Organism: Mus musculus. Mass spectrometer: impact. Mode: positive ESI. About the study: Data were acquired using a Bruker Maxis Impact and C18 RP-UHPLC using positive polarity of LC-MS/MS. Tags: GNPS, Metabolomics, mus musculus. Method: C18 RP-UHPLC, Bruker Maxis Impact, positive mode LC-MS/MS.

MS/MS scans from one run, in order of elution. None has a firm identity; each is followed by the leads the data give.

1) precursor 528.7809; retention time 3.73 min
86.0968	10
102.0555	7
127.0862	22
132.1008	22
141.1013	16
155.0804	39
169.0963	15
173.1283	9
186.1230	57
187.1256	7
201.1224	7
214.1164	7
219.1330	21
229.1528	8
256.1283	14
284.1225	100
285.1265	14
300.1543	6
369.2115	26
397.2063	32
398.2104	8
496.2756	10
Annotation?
By mass alone: 102.0555 C4H8NO2+, 86.0968 C5H12N+.

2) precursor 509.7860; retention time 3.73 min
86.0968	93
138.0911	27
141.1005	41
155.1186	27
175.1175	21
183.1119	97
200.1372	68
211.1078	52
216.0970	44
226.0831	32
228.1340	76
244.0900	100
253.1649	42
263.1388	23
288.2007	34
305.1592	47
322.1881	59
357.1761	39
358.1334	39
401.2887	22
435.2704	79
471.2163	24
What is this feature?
By mass alone: 138.0911 C8H12NO+, 86.0968 C5H12N+.

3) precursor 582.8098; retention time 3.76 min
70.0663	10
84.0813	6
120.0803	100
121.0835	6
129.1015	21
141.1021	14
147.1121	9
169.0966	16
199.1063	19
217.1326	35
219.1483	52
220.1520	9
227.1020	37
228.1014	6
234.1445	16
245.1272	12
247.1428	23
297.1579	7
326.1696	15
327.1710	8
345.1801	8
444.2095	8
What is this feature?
By mass alone: 147.1121 C6H15N2O2+, 141.1021 C7H13N2O+, 120.0803 C8H10N+.

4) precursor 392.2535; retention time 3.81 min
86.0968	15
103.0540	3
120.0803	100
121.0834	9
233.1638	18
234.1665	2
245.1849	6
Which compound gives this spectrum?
Tentatively Phe-Leu-Ile, CCC(C)C(NC(=O)C(CC(C)C)NC(=O)C(N)Cc1ccccc1)C(=O)O or a related isomer (C21H33N3O4, [M+H]+). Class: Polypeptides.

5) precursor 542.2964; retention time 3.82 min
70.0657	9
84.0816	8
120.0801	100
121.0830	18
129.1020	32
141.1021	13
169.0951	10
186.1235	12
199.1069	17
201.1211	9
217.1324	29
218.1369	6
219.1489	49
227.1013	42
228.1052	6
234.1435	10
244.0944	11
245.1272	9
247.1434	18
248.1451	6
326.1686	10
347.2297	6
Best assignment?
By mass alone: 141.1021 C7H13N2O+, 129.1020 C6H13N2O+, 120.0801 C8H10N+.

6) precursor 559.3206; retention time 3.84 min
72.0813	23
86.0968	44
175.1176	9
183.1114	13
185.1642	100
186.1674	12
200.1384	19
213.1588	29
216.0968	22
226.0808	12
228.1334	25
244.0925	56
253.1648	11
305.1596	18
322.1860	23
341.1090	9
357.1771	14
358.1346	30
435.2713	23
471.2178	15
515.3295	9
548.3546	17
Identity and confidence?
By mass alone: 86.0968 C5H12N+, 72.0813 C4H10N+.

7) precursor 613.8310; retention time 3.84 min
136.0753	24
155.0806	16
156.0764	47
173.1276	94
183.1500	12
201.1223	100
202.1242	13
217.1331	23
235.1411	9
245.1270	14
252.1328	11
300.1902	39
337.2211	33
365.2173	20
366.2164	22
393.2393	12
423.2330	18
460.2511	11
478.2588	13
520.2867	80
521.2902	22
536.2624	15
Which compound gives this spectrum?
By mass alone: 156.0764 C6H10N3O2+.

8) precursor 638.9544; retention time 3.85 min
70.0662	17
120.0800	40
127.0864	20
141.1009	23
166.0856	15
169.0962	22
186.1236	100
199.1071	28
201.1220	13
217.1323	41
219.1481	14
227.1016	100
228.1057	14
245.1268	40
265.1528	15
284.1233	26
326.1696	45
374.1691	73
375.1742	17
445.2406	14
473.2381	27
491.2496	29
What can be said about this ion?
By mass alone: 127.0864 C6H11N2O+, 120.0800 C8H10N+.

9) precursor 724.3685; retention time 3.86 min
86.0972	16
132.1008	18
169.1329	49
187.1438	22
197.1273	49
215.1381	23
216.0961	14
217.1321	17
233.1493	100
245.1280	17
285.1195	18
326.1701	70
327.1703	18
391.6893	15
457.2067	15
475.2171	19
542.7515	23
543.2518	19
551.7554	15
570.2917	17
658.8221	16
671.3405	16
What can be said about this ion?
Unassigned.

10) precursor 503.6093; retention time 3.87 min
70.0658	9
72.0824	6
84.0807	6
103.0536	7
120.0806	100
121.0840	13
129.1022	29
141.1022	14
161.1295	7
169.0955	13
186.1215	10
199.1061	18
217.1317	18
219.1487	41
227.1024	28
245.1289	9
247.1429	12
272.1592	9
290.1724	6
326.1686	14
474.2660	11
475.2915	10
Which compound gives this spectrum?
By mass alone: 141.1022 C7H13N2O+, 129.1022 C6H13N2O+, 120.0806 C8H10N+.

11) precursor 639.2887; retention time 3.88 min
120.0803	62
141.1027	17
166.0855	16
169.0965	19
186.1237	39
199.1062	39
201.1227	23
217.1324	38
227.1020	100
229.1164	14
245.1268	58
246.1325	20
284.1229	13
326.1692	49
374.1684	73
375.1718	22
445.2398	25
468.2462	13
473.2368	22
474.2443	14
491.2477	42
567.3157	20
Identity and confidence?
By mass alone: 141.1027 C7H13N2O+, 120.0803 C8H10N+.

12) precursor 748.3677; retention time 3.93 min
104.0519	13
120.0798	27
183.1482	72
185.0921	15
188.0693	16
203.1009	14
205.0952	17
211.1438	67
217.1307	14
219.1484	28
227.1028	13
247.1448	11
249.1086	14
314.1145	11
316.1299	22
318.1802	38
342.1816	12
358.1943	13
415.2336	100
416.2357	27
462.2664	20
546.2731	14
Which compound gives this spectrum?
Ion formula probably C35H54N7O9S+.

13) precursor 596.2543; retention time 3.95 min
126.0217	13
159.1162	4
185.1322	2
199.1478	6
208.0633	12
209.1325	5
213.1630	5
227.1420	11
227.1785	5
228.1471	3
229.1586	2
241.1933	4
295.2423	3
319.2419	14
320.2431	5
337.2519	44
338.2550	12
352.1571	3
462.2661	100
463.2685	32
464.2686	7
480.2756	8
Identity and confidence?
Ion formula C26H46NO10S2+; adduct and structure open.

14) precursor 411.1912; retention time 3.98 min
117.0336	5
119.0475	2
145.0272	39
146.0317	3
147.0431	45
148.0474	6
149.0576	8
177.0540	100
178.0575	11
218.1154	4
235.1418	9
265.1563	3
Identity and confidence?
[M+H]+ of C23H26N2O5, probably COc1cc(C=CC(=O)NCCCCNC(=O)C=Cc2ccc(O)cc2)ccc1O. Class: Cinnamic acids and derivatives.
Structure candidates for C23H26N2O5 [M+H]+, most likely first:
  COc1cc(C=CC(=O)NCCCCNC(=O)C=Cc2ccc(O)cc2)ccc1O (0.72)
  Coumaroyl feruloylputrescine, COc1cc(C=CC(=O)N(CCCCN)C(=O)C=Cc2ccc(O)cc2)ccc1O (0.04)
  other (0.24)

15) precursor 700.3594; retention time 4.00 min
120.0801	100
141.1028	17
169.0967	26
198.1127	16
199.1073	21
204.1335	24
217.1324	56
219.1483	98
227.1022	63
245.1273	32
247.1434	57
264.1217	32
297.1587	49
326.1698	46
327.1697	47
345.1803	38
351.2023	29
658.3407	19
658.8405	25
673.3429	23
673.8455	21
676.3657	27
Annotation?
By mass alone: 141.1028 C7H13N2O+, 120.0801 C8H10N+.

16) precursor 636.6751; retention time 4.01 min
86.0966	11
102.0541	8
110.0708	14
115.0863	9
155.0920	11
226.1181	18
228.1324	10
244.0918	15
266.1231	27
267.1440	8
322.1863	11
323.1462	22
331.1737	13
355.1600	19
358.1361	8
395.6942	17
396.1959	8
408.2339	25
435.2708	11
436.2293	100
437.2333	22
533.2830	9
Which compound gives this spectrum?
By mass alone: 155.0920 C6H11N4O+, 110.0708 C5H8N3+, 86.0966 C5H12N+.

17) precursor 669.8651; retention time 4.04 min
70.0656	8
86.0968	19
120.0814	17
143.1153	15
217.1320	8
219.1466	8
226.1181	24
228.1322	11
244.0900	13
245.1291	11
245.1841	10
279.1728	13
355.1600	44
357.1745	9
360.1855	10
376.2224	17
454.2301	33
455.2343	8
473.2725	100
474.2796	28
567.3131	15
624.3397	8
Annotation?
By mass alone: 120.0814 C8H10N+, 86.0968 C5H12N+, 70.0656 C4H8N+.

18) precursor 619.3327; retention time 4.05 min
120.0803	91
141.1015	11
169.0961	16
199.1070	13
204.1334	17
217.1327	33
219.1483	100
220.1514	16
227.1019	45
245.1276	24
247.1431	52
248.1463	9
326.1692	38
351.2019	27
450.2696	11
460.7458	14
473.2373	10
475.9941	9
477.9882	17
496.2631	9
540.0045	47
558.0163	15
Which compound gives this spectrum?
By mass alone: 120.0803 C8H10N+.

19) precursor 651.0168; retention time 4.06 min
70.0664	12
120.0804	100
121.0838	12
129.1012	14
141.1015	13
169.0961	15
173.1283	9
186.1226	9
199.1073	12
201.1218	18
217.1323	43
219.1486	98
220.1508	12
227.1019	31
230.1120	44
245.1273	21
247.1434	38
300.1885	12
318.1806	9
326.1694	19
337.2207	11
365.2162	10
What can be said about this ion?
By mass alone: 173.1283 C8H17N2O2+, 120.0804 C8H10N+.

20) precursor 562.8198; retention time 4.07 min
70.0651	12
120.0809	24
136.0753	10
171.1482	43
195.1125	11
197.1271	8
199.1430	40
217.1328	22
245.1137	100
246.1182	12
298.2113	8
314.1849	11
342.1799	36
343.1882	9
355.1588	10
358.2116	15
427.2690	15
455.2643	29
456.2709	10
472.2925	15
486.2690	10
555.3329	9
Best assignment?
By mass alone: 120.0809 C8H10N+, 70.0651 C4H8N+.

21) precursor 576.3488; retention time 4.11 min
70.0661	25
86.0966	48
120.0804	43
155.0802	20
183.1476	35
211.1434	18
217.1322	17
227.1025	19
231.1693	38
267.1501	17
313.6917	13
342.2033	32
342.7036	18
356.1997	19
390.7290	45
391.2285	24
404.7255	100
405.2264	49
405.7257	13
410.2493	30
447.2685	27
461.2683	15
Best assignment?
Ion formula probably C28H46N7O6+. This spectrum alone may not be enough to confirm it.

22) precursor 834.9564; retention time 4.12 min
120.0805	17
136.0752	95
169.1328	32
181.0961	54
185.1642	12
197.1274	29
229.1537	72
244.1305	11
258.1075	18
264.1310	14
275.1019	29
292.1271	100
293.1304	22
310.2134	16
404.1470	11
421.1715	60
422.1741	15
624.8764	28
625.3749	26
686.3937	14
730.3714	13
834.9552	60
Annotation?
By mass alone: 120.0805 C8H10N+.
